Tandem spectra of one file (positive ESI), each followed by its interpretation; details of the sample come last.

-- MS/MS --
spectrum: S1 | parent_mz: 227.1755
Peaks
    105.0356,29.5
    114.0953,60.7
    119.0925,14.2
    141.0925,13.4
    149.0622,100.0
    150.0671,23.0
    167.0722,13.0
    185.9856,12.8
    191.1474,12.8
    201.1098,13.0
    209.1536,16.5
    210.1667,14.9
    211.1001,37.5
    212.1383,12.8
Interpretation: Ion formula probably C12H23N2O2+. This scan alone may not settle the call. Much of the strong signal is not assigned to this ion. tR 1.1 min.

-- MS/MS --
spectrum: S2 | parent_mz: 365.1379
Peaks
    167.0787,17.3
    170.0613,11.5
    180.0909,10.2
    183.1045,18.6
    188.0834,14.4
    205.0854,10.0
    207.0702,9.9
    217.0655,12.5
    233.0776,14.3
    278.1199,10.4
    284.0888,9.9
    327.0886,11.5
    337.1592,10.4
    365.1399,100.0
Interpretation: The ion is C20H22NaO5+. This ion alone may not settle the call. tR 1.0 min.

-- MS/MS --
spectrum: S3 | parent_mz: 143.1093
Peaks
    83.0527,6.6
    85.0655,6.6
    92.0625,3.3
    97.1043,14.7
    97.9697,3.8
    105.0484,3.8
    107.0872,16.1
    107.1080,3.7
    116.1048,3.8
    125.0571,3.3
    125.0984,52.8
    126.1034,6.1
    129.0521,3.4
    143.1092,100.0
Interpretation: Neutral losses: H2O to 125.0984, 2 H2O to 107.0872, CH2O2 to 97.1043. C8H15O2+; most likely C8H14O2 as [M+H]+. No structure assigned. This scan alone may not settle the call. Estimated probability 0.89. tR 0.8 min.
Ranked candidates for C8H14O2 [M+H]+: gamma-Octanolactone, CCCCC1CCC(=O)O1, p=0.09 | 3,6-Octanedione, CCC(=O)CCC(=O)CC, p=0.04 | 6-methylheptane-2,5-dione, CC(=O)CCC(=O)C(C)C, p=0.03 | 3-methylheptane-2,6-dione, CC(=O)CCC(C)C(C)=O, p=0.03 | 2,5-Octanedione, CCCC(=O)CCC(C)=O, p=0.03 | other, p=0.78

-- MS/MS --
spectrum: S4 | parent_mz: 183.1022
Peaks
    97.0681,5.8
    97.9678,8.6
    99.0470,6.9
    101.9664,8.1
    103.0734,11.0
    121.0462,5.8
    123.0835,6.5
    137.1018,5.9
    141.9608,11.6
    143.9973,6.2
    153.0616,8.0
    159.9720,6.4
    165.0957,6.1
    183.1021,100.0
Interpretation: The ion is C10H15O3+. This scan alone may not settle the call. tR 0.8 min.

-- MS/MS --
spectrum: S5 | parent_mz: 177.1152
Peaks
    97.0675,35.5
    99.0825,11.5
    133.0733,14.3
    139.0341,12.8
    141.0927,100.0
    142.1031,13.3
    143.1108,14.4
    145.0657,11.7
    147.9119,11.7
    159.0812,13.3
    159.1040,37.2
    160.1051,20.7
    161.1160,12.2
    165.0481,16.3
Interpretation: Neutral losses: H2O to 159.1040. The ion is C8H17O4+. This scan alone may not settle the call. tR 0.9 min.

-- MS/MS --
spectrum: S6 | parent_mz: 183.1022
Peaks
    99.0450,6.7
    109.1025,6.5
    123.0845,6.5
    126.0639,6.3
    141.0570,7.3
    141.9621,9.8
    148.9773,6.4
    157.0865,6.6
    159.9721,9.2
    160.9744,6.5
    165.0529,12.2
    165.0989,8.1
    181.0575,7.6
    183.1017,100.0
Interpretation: Neutral losses: C2H2O3 to 109.1025. Ion formula probably C10H15O3+. This scan alone may not settle the call. tR 0.8 min.

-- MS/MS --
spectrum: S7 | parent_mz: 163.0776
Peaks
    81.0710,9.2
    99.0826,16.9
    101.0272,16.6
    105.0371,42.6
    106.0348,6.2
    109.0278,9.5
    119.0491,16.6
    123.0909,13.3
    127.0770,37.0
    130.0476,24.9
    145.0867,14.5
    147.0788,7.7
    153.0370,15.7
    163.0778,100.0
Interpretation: Ion formula probably C10H11O2+. This scan alone may not settle the call. Much of the strong signal is not assigned to this ion. tR 0.8 min.

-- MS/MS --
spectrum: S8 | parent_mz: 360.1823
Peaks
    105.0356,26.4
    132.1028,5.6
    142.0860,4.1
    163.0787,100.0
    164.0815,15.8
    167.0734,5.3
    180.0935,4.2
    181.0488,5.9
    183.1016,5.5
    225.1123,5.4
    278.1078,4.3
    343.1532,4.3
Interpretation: Main product ions: 225.1123 C12H17O4+, 183.1016 C10H15O3+, 132.1028 C6H14NO2+, 105.0356 C7H5O+. Ion formula probably C20H26NO5+. Much of the strong signal is not assigned to this ion. tR 0.9 min.

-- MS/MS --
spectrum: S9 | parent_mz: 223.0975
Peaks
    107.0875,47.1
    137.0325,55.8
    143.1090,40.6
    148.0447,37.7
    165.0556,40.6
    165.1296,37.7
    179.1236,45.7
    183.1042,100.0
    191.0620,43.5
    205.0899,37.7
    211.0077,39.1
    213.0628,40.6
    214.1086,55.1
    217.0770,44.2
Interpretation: Small ions: 107.0875 C8H11+. Formula: undetermined. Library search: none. tR 1.1 min.

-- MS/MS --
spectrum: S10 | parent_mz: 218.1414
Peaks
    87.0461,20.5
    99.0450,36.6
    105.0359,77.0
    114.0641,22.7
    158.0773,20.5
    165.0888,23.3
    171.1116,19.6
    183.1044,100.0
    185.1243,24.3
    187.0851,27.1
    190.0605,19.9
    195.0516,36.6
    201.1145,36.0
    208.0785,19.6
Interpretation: Neutral losses: NH3 to 201.1145, H2O + NH3 to 183.1044. Ion formula probably C10H20NO4+. tR 1.1 min.

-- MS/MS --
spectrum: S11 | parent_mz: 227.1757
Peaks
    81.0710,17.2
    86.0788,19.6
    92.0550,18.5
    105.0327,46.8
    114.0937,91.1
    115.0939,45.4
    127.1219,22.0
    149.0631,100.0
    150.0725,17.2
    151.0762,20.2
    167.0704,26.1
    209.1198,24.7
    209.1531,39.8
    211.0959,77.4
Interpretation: The ion is C12H23N2O2+. This scan alone may not settle the call. Much of the strong signal is not assigned to this ion. tR 1.1 min.

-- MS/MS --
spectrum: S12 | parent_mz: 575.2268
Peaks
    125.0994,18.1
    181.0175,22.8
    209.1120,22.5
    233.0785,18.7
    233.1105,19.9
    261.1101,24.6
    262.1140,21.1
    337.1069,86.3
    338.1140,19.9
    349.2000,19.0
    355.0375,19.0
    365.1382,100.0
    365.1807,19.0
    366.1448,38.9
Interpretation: C31H36NaO9+; most likely C31H36O9 as [M+Na]+. No structure assigned. This scan alone may not settle the call. Estimated probability 0.74. tR 1.0 min.

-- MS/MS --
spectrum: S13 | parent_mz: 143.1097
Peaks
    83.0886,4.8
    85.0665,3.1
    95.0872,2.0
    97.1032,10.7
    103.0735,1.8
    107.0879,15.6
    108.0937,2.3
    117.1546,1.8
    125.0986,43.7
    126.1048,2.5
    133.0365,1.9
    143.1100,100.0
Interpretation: Neutral losses: H2O to 125.0986, 2 H2O to 107.0879, CH2O2 to 97.1032, C2H4O2 to 83.0886. Small ions: 125.0986 C8H13O+, 97.1032 C7H13+. Formula: undetermined. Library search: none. tR 1.1 min.

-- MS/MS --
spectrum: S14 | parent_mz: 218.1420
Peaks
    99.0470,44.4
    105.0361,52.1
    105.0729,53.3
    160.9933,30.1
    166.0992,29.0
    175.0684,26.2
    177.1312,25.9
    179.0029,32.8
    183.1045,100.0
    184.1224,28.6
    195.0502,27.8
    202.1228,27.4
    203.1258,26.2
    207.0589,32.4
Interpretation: Neutral losses: H2O + NH3 to 183.1045. Ion formula probably C10H20NO4+. This scan alone may not settle the call. Much of the strong signal is not assigned to this ion. tR 1.1 min.

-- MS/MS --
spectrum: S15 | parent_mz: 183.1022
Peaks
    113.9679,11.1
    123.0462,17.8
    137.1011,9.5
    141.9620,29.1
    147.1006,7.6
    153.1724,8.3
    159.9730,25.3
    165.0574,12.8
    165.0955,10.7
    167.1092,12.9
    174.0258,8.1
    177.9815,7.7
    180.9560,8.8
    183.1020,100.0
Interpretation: Ion formula probably C10H15O3+. tR 0.8 min.

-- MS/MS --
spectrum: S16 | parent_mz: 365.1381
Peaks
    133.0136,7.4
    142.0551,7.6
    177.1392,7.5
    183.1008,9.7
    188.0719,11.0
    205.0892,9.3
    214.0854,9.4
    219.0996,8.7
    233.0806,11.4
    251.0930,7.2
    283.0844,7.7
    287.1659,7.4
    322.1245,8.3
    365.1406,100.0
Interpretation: Ion formula probably C20H22NaO5+. This ion alone may not settle the call. tR 1.1 min.

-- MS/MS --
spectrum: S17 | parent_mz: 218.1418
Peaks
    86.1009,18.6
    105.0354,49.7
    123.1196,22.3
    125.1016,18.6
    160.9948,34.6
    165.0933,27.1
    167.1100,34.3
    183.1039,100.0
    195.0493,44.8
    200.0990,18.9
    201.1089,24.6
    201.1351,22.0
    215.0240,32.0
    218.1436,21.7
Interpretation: Neutral losses: H2O + NH3 to 183.1039. The ion is C10H20NO4+. This scan alone may not settle the call. Much of the strong signal is not assigned to this ion. tR 1.1 min.

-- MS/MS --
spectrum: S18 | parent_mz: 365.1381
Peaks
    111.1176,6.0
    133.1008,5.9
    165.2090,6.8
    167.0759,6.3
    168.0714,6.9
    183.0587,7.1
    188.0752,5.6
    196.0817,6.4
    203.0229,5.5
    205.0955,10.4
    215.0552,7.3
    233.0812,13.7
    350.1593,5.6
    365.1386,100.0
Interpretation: Ion formula probably C20H22NaO5+. This ion alone may not settle the call. tR 0.9 min.

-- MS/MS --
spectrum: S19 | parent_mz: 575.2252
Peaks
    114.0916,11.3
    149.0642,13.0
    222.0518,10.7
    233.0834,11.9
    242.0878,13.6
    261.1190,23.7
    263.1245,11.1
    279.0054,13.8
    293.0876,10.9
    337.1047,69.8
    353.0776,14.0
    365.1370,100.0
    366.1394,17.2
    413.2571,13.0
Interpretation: Ion formula probably C31H36NaO9+. This scan alone may not settle the call. Estimated probability 0.57. tR 1.1 min.

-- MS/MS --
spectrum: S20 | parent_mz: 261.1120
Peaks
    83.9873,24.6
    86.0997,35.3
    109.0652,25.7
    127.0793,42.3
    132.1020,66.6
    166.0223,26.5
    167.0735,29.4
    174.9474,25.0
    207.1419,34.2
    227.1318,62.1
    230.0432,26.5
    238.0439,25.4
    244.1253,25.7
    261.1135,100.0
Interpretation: Ion formula probably C13H18NaO4+. This ion alone may not settle the call. Much of the strong signal is not assigned to this ion. tR 1.0 min.

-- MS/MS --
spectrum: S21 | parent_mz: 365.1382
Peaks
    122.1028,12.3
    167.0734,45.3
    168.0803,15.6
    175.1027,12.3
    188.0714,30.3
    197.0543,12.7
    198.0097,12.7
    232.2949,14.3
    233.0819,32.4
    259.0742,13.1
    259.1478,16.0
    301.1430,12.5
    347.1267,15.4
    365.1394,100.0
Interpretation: Neutral losses: H2O to 347.1267. Ion formula probably C20H22NaO5+. This ion alone may not settle the call. tR 1.1 min.

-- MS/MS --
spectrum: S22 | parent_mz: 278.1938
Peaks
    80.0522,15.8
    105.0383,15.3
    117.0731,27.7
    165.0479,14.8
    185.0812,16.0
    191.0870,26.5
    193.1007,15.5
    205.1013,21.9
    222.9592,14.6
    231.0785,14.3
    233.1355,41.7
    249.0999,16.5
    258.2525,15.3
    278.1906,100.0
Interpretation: Neutral losses: C2H7N to 233.1355. Ion formula probably C20H24N+. This scan alone may not settle the call. Much of the strong signal is not assigned to this ion. tR 1.0 min.

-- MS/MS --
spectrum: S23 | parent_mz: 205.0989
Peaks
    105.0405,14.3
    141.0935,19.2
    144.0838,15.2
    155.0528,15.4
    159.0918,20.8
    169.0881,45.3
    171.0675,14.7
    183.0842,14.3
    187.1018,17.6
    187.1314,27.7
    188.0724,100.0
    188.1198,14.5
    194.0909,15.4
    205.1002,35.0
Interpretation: Neutral losses: NH3 to 188.0724. C11H13N2O2+; most likely C11H12N2O2 as [M+H]+. No structure assigned. Much of the strong signal is not assigned to this ion. tR 1.0 min.

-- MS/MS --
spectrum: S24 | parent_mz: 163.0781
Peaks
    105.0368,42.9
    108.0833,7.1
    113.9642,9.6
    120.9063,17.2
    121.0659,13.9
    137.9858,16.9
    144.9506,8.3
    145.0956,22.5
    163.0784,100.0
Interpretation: Ion formula probably C10H11O2+. This scan alone may not settle the call. tR 0.9 min.

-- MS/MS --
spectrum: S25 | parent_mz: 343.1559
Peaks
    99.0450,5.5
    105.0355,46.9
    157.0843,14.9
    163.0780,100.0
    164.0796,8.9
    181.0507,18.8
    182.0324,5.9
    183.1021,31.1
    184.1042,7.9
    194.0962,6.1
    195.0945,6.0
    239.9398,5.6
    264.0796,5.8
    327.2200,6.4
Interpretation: Likely Di(propylene glycol) dibenzoate, CC(COCC(C)OC(=O)c1ccccc1)OC(=O)c1ccccc1 or a close isomer (C20H22O5, [M+H]+). Likely class: Benzene and substituted derivatives. Estimated probability 0.74. tR 0.9 min.
Ranked candidates for C20H22O5 [M+H]+: Di(propylene glycol) dibenzoate, CC(COCC(C)OC(=O)c1ccccc1)OC(=O)c1ccccc1, p=0.43 | 3-(3-benzoyloxypropoxy)propyl benzoate, O=C(OCCCOCCCOC(=O)c1ccccc1)c1ccccc1, p=0.10 | 2-(2-benzoyloxypropoxy)propyl benzoate, CC(COC(=O)c1ccccc1)OCC(C)OC(=O)c1ccccc1, p=0.07 | other, p=0.40

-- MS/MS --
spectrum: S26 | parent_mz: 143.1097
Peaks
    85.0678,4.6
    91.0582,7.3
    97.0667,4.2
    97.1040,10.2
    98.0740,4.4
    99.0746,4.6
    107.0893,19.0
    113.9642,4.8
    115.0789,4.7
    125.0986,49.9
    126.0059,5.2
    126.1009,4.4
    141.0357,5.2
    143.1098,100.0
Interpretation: Neutral losses: H2O to 125.0986, 2 H2O to 107.0893, CH2O2 to 97.1040. Small ions: 125.0986 C8H13O+. Formula: undetermined. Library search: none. tR 0.8 min.

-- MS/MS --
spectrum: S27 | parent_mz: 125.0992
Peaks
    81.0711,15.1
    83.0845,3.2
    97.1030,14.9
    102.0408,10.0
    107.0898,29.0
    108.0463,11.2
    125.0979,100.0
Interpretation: Neutral losses: H2O to 107.0898. Small ions: 97.1030 C7H13+, 81.0711 C6H9+. Formula: undetermined. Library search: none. tR 1.0 min.

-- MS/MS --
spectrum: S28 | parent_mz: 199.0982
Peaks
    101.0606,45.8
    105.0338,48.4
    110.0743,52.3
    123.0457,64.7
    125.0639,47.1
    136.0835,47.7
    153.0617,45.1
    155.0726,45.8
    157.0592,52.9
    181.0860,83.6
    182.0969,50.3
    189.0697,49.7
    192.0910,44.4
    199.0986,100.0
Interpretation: Peaks explained: 181.0860 C10H13O3+, 123.0457 C7H7O2+. Ion formula probably C10H15O4+. Much of the strong signal is not assigned to this ion. tR 1.0 min.

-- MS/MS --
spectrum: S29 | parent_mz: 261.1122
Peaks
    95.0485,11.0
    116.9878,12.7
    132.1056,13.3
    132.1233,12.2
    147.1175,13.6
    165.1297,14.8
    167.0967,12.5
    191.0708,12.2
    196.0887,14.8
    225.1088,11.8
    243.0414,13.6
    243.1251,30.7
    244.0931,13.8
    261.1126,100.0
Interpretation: Ion formula probably C13H18NaO4+. This ion alone may not settle the call. tR 1.0 min.

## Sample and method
Source: Homo sapiens
Instrument: maXis
Preparation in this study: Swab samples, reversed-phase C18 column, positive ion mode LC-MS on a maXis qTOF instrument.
Run details: material: skin swab, navel; method: C18 column, positive mode, maXis
Dataset: Surferbiome Morocco
MassIVE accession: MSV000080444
